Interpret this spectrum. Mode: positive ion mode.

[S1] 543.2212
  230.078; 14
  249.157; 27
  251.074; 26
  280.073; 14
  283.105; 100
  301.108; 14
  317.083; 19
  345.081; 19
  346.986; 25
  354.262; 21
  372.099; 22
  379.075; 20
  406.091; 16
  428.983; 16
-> Composition C28H32N4NaO6+; not identified further. This scan alone may not settle the call. Confidence 0.92. RT = 85 s.
Peaks:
  230.078 C11H13NNaO3+
  251.074 C8H12N4NaO4+
  280.073 C18H11NNaO+
  283.105 C14H16N2NaO3+
  301.108 C18H13N4O+

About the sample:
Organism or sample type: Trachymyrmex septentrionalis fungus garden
MS platform: maXis
Study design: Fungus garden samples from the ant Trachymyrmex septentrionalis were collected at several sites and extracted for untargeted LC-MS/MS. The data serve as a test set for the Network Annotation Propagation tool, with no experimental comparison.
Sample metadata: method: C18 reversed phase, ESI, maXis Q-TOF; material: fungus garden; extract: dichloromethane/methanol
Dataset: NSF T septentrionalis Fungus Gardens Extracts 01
